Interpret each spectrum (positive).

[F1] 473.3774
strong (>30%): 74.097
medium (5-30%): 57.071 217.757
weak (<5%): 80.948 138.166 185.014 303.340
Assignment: By mass alone: 74.097 C4H12N+, 57.071 C4H9+. Tentative formulas, best first: C26H53N2O3S+ 0.20. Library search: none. Elutes at 802 s.

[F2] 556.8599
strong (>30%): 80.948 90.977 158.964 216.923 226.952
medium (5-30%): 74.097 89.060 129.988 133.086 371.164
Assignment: Reads as inorganic or metal-containing ion. Estimated probability 0.80. Elutes at 803 s.

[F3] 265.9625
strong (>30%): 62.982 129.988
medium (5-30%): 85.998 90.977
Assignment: Reads as inorganic or metal-containing ion. Estimated probability 0.80. Elutes at 805 s.

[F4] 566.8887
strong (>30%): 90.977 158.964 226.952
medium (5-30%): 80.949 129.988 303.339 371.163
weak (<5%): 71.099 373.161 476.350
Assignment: Reads as inorganic or metal-containing ion. Estimated probability 0.80. Elutes at 806 s.

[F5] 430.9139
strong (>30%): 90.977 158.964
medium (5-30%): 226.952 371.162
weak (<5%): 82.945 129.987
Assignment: Probably not a sample metabolite as such: salt cluster ion, C6H6O12Na7+. Estimated probability 0.84. Elutes at 807 s.

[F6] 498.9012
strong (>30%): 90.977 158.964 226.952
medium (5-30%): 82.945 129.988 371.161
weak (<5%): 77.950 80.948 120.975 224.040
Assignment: Probably not a sample metabolite as such: salt cluster ion, C7H3O10F6Na6+. Estimated probability 0.96. Elutes at 808 s.

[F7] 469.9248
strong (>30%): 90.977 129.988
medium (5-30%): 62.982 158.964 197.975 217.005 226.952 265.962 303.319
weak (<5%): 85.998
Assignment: Reads as inorganic or metal-containing ion. Estimated probability 0.80. Elutes at 808 s.

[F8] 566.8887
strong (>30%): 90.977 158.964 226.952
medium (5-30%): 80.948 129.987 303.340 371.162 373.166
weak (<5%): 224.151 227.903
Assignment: Reads as inorganic or metal-containing ion. Estimated probability 0.80. Elutes at 811 s.

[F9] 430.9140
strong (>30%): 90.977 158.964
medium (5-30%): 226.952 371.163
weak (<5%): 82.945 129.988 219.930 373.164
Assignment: Probably not a sample metabolite as such: salt cluster ion, C6H6O12Na7+. Estimated probability 0.84. Elutes at 813 s.

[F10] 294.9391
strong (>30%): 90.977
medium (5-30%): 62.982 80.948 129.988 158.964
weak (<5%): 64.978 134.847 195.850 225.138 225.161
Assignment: Reads as inorganic or metal-containing ion. Estimated probability 0.80. Elutes at 813 s.

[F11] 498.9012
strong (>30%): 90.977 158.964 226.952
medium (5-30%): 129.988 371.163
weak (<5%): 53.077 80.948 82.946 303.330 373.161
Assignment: Probably not a sample metabolite as such: salt cluster ion, C7H3O10F6Na6+. Estimated probability 0.96. Elutes at 814 s.

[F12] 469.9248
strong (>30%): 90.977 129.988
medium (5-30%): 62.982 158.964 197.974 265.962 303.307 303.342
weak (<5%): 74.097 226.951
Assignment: Reads as inorganic or metal-containing ion. Estimated probability 0.80. Elutes at 815 s.

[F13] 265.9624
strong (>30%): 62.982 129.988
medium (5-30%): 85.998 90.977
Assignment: Reads as inorganic or metal-containing ion. Estimated probability 0.80. Elutes at 816 s.

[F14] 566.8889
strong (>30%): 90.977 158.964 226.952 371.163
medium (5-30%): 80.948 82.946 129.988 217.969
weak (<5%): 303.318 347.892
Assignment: Reads as inorganic or metal-containing ion. Estimated probability 0.80. Elutes at 817 s.

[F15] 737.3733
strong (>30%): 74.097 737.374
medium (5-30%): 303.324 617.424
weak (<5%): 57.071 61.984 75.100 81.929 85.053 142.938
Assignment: By mass alone: 74.097 C4H12N+, 57.071 C4H9+. No confident formula. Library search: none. Elutes at 818 s.

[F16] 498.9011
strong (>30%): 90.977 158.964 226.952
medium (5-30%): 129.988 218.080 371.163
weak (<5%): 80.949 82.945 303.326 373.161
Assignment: Probably not a sample metabolite as such: salt cluster ion, C7H3O10F6Na6+. Estimated probability 0.96. Elutes at 819 s.

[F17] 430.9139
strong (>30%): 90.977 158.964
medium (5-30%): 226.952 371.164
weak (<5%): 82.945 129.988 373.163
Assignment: Probably not a sample metabolite as such: salt cluster ion, C6H6O12Na7+. Estimated probability 0.84. Elutes at 819 s.

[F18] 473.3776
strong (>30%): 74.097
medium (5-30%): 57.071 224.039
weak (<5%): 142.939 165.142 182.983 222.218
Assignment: By mass alone: 74.097 C4H12N+, 57.071 C4H9+. Tentative formulas, best first: C26H53N2O3S+ 0.19. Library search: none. Elutes at 820 s.

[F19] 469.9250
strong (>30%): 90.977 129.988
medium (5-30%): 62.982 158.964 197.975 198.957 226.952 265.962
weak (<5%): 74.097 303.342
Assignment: Reads as inorganic or metal-containing ion. Estimated probability 0.80. Elutes at 820 s.

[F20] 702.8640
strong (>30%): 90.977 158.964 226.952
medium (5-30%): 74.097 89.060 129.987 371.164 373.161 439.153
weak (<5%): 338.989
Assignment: By mass alone: 89.060 C4H9O2+, 74.097 C4H12N+. No confident formula. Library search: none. Elutes at 820 s.

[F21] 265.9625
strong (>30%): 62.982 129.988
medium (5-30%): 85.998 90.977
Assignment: Reads as inorganic or metal-containing ion. Estimated probability 0.80. Elutes at 821 s.

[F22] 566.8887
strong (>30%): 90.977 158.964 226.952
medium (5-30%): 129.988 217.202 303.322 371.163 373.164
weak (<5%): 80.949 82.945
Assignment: Reads as inorganic or metal-containing ion. Estimated probability 0.80. Elutes at 823 s.

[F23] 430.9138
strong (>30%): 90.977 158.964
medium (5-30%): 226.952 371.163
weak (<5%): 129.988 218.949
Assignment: Probably not a sample metabolite as such: salt cluster ion, C6H6O12Na7+. Estimated probability 0.84. Elutes at 825 s.

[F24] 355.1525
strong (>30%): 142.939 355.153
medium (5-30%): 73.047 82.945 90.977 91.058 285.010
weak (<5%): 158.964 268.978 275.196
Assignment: Reads as siloxane background ion. This scan alone may not settle the call. Estimated probability 0.93. Elutes at 825 s.

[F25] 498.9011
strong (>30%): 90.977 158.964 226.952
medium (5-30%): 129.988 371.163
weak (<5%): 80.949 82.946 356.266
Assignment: Probably not a sample metabolite as such: salt cluster ion, C7H3O10F6Na6+. Estimated probability 0.96. Elutes at 825 s.

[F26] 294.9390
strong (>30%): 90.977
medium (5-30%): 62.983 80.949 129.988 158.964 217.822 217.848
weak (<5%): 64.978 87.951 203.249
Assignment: Reads as inorganic or metal-containing ion. Estimated probability 0.80. Elutes at 826 s.

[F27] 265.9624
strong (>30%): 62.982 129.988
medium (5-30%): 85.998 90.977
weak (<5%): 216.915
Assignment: Reads as inorganic or metal-containing ion. Estimated probability 0.80. Elutes at 827 s.

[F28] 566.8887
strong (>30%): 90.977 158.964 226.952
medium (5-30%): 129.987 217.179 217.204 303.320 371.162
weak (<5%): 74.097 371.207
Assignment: Reads as inorganic or metal-containing ion. Estimated probability 0.80. Elutes at 829 s.

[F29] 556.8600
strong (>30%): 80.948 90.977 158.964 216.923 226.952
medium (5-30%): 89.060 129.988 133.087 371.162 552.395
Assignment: Reads as inorganic or metal-containing ion. Estimated probability 0.80. Elutes at 829 s.

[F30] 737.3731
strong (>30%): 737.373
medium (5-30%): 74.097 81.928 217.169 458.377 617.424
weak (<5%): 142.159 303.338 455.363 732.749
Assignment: By mass alone: 142.159 C9H20N+, 74.097 C4H12N+. No confident formula. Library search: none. Elutes at 830 s.

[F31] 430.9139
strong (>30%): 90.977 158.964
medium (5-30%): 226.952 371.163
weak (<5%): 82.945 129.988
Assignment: Probably not a sample metabolite as such: salt cluster ion, C6H6O12Na7+. Estimated probability 0.84. Elutes at 831 s.

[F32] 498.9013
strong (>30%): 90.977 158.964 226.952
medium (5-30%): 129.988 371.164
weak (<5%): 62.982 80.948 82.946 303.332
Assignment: Probably not a sample metabolite as such: salt cluster ion, C7H3O10F6Na6+. Estimated probability 0.96. Elutes at 831 s.

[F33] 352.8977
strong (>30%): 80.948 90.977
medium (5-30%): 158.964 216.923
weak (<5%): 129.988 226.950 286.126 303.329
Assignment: Reads as inorganic or metal-containing ion. Estimated probability 0.80. Elutes at 831 s.

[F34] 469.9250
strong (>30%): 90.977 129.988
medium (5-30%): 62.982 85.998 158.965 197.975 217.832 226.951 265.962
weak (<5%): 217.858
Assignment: Reads as inorganic or metal-containing ion. Estimated probability 0.80. Elutes at 832 s.

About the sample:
Source given for the study: environmental samples
Acquired on: Q Exactive HF
Preparation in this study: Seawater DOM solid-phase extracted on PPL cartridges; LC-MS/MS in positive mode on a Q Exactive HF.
Sample metadata: setting: incubation experiment E1; method: LC-MS/MS positive mode, Q Exactive HF; material: seawater dissolved organic matter; extract: PPL solid-phase extraction
Title: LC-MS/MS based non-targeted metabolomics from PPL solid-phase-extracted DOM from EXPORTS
